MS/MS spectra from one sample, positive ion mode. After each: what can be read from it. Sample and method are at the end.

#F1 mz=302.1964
84.0440 28 C4H6NO+
95.0878 3
102.0552 18 C4H8NO2+
104.0612 2
120.0796 2
130.0494 64 C5H8NO3+ (loss of C10H20O2)
131.0533 8
137.1305 2
138.1379 3
148.0606 100 C5H10NO4+ (loss of C10H18O)
149.0655 9
155.1436 18 C10H19O+ (loss of C5H9NO4)
156.1458 7
246.1504 2
250.0417 2
275.7108 2
284.1855 5 C15H26NO4+ (loss of H2O)
302.1937 21 precursor
ID: Likely Glu-C10:0, CCCCCCCCCC(=O)NC(CCC(=O)O)C(=O)O (C15H27NO5, [M+H]+). Retention 4.7 min.
Possible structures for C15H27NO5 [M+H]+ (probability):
Glu-C10:0, CCCCCCCCCC(=O)NC(CCC(=O)O)C(=O)O, p=76%
other, p=24%

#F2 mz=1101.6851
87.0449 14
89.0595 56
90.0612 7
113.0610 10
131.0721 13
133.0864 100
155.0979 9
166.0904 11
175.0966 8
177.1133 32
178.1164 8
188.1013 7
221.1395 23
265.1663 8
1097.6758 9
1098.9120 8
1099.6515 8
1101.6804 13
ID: Small ions: 133.0864 C6H13O3+, 89.0595 C4H9O2+. Often a marker: 133.0864 (polyethylene glycol unit), 89.0595 (polyethylene glycol unit); isomers are possible. Retention 4.6 min.

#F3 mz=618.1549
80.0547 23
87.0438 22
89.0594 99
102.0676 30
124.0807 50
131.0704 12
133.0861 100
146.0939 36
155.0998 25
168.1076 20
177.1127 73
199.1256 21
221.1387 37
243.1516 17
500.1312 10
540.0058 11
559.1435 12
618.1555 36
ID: Small ions: 133.0861 C6H13O3+, 131.0704 C6H11O3+, 89.0594 C4H9O2+, 87.0438 C4H7O2+. Often a marker: 133.0861 (polyethylene glycol unit), 89.0594 (polyethylene glycol unit); isomers are possible. Retention 4.7 min.

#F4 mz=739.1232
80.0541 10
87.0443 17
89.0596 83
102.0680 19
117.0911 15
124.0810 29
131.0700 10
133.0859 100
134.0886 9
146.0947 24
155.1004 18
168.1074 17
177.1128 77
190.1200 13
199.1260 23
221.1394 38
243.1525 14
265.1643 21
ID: Small ions: 133.0859 C6H13O3+, 131.0700 C6H11O3+, 117.0911 C6H13O2+, 89.0596 C4H9O2+, 87.0443 C4H7O2+. Often a marker: 133.0859 (polyethylene glycol unit), 89.0596 (polyethylene glycol unit); isomers are possible. Retention 4.6 min.

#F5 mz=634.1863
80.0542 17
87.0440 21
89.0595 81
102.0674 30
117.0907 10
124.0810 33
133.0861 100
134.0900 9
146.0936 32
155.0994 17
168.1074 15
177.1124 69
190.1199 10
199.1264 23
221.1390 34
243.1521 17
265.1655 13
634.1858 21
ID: Small ions: 133.0861 C6H13O3+, 117.0907 C6H13O2+, 89.0595 C4H9O2+, 87.0440 C4H7O2+. Often a marker: 133.0861 (polyethylene glycol unit), 89.0595 (polyethylene glycol unit); isomers are possible. Retention 4.7 min.

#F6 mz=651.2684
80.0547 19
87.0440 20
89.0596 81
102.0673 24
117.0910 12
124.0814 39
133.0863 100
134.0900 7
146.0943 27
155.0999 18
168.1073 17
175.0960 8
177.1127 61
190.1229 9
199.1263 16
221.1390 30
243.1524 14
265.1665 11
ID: Small ions: 133.0863 C6H13O3+, 117.0910 C6H13O2+, 89.0596 C4H9O2+, 87.0440 C4H7O2+. Often a marker: 133.0863 (polyethylene glycol unit), 89.0596 (polyethylene glycol unit); isomers are possible. Retention 4.7 min.

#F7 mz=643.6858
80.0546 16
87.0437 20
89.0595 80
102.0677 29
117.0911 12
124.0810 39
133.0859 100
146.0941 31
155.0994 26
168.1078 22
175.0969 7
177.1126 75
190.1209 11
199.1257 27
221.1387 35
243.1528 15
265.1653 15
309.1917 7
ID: Small ions: 133.0859 C6H13O3+, 117.0911 C6H13O2+, 89.0595 C4H9O2+, 87.0437 C4H7O2+. Often a marker: 133.0859 (polyethylene glycol unit), 89.0595 (polyethylene glycol unit); isomers are possible. Retention 4.6 min.

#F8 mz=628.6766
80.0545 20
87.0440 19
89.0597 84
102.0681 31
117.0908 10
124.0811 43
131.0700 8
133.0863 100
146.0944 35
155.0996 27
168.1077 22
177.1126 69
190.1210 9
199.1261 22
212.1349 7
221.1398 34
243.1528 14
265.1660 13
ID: Small ions: 133.0863 C6H13O3+, 131.0700 C6H11O3+, 117.0908 C6H13O2+, 89.0597 C4H9O2+, 87.0440 C4H7O2+. Often a marker: 133.0863 (polyethylene glycol unit), 89.0597 (polyethylene glycol unit); isomers are possible. Retention 4.6 min.

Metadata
Species: Homo sapiens
Instrument: maXis impact HD
Method: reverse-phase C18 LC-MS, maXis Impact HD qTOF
Extract: 90% ethanol-water
Material: stool (fecal swab)
Project: American Gut Phase 1 - Metabolomics
